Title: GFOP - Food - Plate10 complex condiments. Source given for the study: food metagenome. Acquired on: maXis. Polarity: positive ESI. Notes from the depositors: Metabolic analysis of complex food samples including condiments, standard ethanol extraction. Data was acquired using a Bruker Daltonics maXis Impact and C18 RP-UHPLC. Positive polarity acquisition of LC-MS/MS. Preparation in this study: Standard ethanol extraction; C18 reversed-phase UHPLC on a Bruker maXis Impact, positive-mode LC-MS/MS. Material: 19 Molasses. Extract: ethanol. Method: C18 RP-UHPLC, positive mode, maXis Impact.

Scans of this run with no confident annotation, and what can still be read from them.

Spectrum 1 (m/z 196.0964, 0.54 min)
124.075 | 100.00 <C7H10NO+ loss of C3H4O2>
196.096 | 99.95 <precursor>
150.091 | 37.92 <C9H12NO+ loss of CH2O2>
138.065 | 31.18
121.073 | 24.57
135.091 | 22.73
136.075 | 17.59 <C8H10NO+ loss of C2H4O2>
109.076 | 15.08
124.040 | 15.00
163.087 | 13.43
133.075 | 12.76
137.062 | 11.58
135.040 | 9.34
108.080 | 8.56 <C7H10N+ loss of C3H4O3>
108.067 | 8.09
108.045 | 7.97 <C6H6NO+ loss of C4H8O2>
125.071 | 7.86
96.044 | 7.54 <C5H6NO+>
151.094 | 6.01
122.059 | 5.69 <C7H8NO+ loss of C3H6O2>
152.071 | 5.46 <C8H10NO2+ loss of C2H4O>
178.080 | 5.03
123.062 | 4.91
148.075 | 4.79 <C9H10NO+ loss of CH4O2>
91.054 | 4.52 <C7H7+>
134.060 | 4.52 <C8H8NO+ loss of C2H6O2>
107.057 | 4.44
145.076 | 4.32
122.083 | 4.28
109.049 | 4.08
136.046 | 4.08
110.073 | 3.96
94.062 | 3.85
81.033 | 3.77
166.046 | 3.61
149.062 | 3.53
Best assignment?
Tentative composition C10H14NO3+. Estimated probability 0.88.

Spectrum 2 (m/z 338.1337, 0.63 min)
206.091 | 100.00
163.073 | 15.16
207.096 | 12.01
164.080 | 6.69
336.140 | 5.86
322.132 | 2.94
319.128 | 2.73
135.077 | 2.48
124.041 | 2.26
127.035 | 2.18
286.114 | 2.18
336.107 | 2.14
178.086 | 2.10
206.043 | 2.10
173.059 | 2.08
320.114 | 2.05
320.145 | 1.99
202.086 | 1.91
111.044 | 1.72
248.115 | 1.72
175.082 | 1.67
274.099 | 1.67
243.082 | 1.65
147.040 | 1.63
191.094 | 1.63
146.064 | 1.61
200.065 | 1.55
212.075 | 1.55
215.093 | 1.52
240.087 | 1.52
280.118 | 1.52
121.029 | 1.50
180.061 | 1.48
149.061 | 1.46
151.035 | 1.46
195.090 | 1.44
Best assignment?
Formula candidates: C15H20N3O6+ (74% of fragment height). Losses from the precursor: C5H8O4 to 206.091.

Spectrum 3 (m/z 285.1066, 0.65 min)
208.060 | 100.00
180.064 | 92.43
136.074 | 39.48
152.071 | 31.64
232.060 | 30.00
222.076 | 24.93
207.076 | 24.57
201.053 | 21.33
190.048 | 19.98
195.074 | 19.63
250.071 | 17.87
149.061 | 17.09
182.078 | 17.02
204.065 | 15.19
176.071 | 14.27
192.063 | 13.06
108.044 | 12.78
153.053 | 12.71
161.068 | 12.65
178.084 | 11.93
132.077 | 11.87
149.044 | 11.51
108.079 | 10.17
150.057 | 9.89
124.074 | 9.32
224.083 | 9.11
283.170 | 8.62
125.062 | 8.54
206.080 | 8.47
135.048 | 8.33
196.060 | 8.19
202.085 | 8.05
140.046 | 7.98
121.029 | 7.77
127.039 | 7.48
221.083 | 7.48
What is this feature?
Formula candidates: C12H17N2O6+ (92% of fragment height). Low-mass fragments fit 152.071 C8H10NO2+.

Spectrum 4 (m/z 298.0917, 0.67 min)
192.028 | 100.00 <C9H6NO4+>
262.069 | 33.30 <C13H12NO5+ loss of 2 H2O>
232.061 | 23.80
244.060 | 20.09 <C13H10NO4+ loss of 3 H2O>
193.034 | 17.86
218.046 | 16.76
191.033 | 14.36 <C10H7O4+>
236.093 | 14.00
178.087 | 13.75 <C10H12NO2+>
298.090 | 12.51 <precursor>
236.128 | 12.30
216.064 | 11.90 <C12H10NO3+ loss of CH6O4>
205.049 | 11.21 <C11H9O4+ loss of C2H7NO3>
194.082 | 10.89
161.059 | 10.46 <C10H9O2+>
206.041 | 9.76
264.110 | 9.41
150.060 | 8.71
252.126 | 8.49
190.086 | 8.31 <C11H12NO2+>
296.113 | 8.31
296.152 | 8.23
280.084 | 7.88
280.119 | 7.83
218.079 | 7.35 <C12H12NO3+ loss of CH4O4>
122.058 | 7.09 <C7H8NO+>
138.053 | 7.09 <C7H8NO2+>
194.036 | 6.78
206.081 | 6.78 <C11H12NO3+ loss of C2H4O4>
190.050 | 6.70 <C10H8NO3+>
208.096 | 6.65 <C11H14NO3+ loss of C2H2O4>
107.048 | 6.57 <C7H7O+>
217.054 | 6.57
139.037 | 6.21
222.077 | 6.08 <C11H12NO4+ loss of C2H4O3>
120.081 | 5.87
Identity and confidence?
Tentative composition C13H16NO7+. Estimated probability 0.80.

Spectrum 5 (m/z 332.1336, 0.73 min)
169.049 | 100.00 <C8H9O4+>
151.040 | 62.50
125.058 | 46.09 <C7H9O2+>
124.038 | 26.59 <C6H6NO2+>
111.042 | 13.06 <C6H7O2+>
85.028 | 12.94 <C4H5O2+>
93.031 | 12.10
171.064 | 12.10 <C8H11O4+>
149.059 | 11.69 <C9H9O2+>
137.021 | 11.03
146.058 | 8.23
145.050 | 7.21
153.049 | 6.56
139.039 | 6.50 <C7H7O3+>
137.059 | 6.44 <C8H9O2+>
136.060 | 6.14 <C4H10NO4+>
135.043 | 5.84 <C8H7O2+>
185.060 | 5.49 <C12H9O2+>
81.035 | 5.37
152.040 | 5.19
155.031 | 5.19
170.052 | 5.07
127.069 | 4.95
126.058 | 4.89
169.018 | 4.89
206.081 | 4.77 <C11H12NO3+>
244.098 | 4.77
148.070 | 4.65
107.046 | 4.59
312.134 | 4.59
What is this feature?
Tentative composition C14H22NO8+. Estimated probability 0.80.

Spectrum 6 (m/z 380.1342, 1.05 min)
254.102 | 100.00 <C12H16NO5+>
236.091 | 68.70 <C12H14NO4+>
205.049 | 23.41 <C11H9O4+>
255.105 | 13.54
237.095 | 13.11
140.046 | 10.99 <C7H8O3+•>
199.059 | 10.27 <C9H11O5+>
120.044 | 9.73 <C7H6NO+>
155.071 | 8.25
176.069 | 8.15 <C10H10NO2+>
378.118 | 7.21
362.124 | 7.16 <C18H20NO7+ loss of H2O>
160.071 | 6.22
380.135 | 6.04 <precursor>
282.095 | 5.81 <C13H16NO6+ loss of C5H6O2>
111.043 | 4.69 <C6H7O2+>
162.054 | 3.94
365.115 | 3.87
144.069 | 3.70
208.058 | 3.67
148.076 | 3.61
123.043 | 3.42
127.039 | 3.13
218.079 | 3.09
274.104 | 3.09
149.060 | 2.52
268.081 | 2.46
103.053 | 2.43
135.041 | 2.39
219.065 | 2.37
121.064 | 2.28
182.082 | 2.23
121.042 | 2.19
164.073 | 2.19
181.050 | 2.18
93.031 | 2.14
Annotation?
Tentative composition C18H22NO8+. Estimated probability 0.74.

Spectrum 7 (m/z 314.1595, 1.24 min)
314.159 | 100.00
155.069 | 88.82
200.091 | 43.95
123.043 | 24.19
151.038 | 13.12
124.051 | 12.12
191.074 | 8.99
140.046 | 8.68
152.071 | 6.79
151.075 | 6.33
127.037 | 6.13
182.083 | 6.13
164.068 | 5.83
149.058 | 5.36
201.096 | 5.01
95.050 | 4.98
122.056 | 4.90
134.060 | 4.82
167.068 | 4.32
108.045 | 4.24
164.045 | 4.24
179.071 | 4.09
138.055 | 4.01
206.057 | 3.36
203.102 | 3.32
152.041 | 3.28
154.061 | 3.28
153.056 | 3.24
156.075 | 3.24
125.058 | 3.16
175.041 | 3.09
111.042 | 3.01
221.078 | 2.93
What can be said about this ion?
Formula candidates: C15H24NO6+ (81% of fragment height). Under C15H24NO6+: fragments: 200.091 C9H14NO4+, 164.068 C9H10NO2+, 155.069 C8H11O3+, 152.071 C8H10NO2+, 151.075 C9H11O2+, 151.038 C8H7O3+, 149.058 C9H9O2+, 138.055 C7H8NO2+, 134.060 C8H8NO+, 127.037 C6H7O3+, 123.043 C7H7O2+, 108.045 C6H6NO+.

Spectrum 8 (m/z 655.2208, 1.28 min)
339.105 | 100.00
340.109 | 16.52
155.070 | 10.12 <C8H11O3+>
341.113 | 5.00
337.087 | 3.22
381.112 | 2.79
156.074 | 2.60
336.102 | 2.27
337.123 | 2.14
343.121 | 1.62
357.111 | 1.54
383.127 | 1.47
344.116 | 1.28
338.108 | 1.24
Annotation?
Ion C28H40NaO16+, likely [2M+Na]+ of C14H20O8; structure open. Likely class: Organooxygen compounds. This ion alone may not settle the call. Estimated probability 0.89.

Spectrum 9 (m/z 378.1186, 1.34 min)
378.118 | 100.00 <precursor>
360.104 | 13.98 <C18H18NO7+ loss of H2O>
137.063 | 9.41
319.104 | 4.65 <C16H17NO6+•>
151.040 | 4.46
288.087 | 4.26 <C15H14NO5+ loss of C3H6O3>
314.101 | 4.03 <C17H16NO5+ loss of CH2O2 + H2O>
163.080 | 3.03
151.072 | 3.00
361.106 | 3.00
Best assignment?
Tentatively COc1ccc(CCC(=NO)c2c(O)cc(OCC(=O)O)cc2O)cc1O (C18H19NO8, [M+H]+). Estimated probability 0.60.
Possible structures for C18H19NO8 [M+H]+ (probability): COc1ccc(CCC(=NO)c2c(O)cc(OCC(=O)O)cc2O)cc1O (0.60); not listed (0.40)

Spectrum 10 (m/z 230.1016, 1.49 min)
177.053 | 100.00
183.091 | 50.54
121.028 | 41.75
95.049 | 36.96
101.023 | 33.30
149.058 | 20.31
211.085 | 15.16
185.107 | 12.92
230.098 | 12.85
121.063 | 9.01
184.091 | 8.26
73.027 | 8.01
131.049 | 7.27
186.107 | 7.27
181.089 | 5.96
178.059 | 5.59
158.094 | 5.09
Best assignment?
Low-mass fragments fit 101.023 C4H5O3+, 73.027 C3H5O2+.

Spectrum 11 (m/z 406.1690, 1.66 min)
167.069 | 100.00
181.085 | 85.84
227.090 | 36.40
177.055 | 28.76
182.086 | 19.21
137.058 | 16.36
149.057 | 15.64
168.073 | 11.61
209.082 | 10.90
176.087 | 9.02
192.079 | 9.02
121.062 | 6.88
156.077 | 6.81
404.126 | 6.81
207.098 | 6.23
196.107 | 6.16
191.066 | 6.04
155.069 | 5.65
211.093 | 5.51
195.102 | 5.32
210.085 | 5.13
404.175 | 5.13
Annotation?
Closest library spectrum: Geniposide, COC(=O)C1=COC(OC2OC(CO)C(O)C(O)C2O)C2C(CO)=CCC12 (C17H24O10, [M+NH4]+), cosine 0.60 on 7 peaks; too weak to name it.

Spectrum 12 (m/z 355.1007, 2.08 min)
163.037 | 100.00 <C9H7O3+>
135.044 | 16.25 <C8H7O2+>
145.027 | 12.98 <C9H5O2+>
164.042 | 7.81
177.052 | 6.39 <C10H9O3+>
159.096 | 4.10
237.028 | 3.16
127.039 | 3.04
What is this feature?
Tentatively Chlorogenic Acid, O=C(C=Cc1ccc(O)c(O)c1)OC1CC(O)(C(=O)O)CC(O)C1O (C16H18O9, [M+H]+). Likely class: Cinnamic acids and derivatives. Estimated probability 0.67.
Possible structures for C16H18O9 [M+H]+ (probability): Chlorogenic Acid, O=C(C=Cc1ccc(O)c(O)c1)OC1CC(O)(C(=O)O)CC(O)C1O (0.67); Cryptochlorogenic acid, O=C(C=Cc1ccc(O)c(O)c1)OC1C(O)CC(O)(C(=O)O)CC1O (0.04); not listed (0.29)

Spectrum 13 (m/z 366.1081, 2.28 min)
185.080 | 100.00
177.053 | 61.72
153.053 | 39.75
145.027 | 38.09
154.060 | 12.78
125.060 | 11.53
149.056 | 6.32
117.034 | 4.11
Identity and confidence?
Formula candidates: C19H16N3O5+ (95% of fragment height). The first would be C19H15N3O5 as [M+H]+. Under C19H16N3O5+: main product ions: 177.053 C10H9O3+, 154.060 C6H8N3O2+, 153.053 C8H9O3+, 145.027 C9H5O2+, 125.060 C7H9O2+.

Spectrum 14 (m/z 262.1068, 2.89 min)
246.076 | 100.00 <C13H12NO4+ loss of CH4>
201.077 | 41.60 <C12H11NO2+•>
262.107 | 41.48 <precursor>
247.083 | 35.96 <C13H13NO4+•>
229.073 | 30.25 <C13H11NO3+•>
218.082 | 20.35 <C12H12NO3+ loss of C2H4O>
202.085 | 18.64 <C12H12NO2+ loss of C2H4O2>
217.074 | 17.31 <C12H11NO3+•>
174.086 | 11.79
173.081 | 10.53 <C8H13O4+ loss of C6H3N>
204.064 | 9.64 <C11H10NO3+ loss of C3H6O>
230.080 | 8.88 <C13H12NO3+ loss of CH4O>
160.074 | 8.69 <C10H10NO+>
188.072 | 7.61
184.075 | 6.98 <C12H10NO+ loss of C2H6O3>
172.074 | 6.53 <C11H10NO+ loss of C3H6O3>
203.089 | 5.77
219.058 | 5.64
232.058 | 5.39 <C12H10NO4+ loss of C2H6>
148.077 | 5.20
156.083 | 5.20
187.067 | 4.82
Annotation?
Ion C14H16NO4+, likely [M+H]+ of C14H15NO4; structure open. Estimated probability 0.72.

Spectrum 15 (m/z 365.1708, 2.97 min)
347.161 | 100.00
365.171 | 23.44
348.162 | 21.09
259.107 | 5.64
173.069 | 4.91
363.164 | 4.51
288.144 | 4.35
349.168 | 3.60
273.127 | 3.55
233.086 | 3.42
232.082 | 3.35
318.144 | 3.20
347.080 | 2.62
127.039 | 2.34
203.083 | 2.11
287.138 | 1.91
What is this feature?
Not annotated.
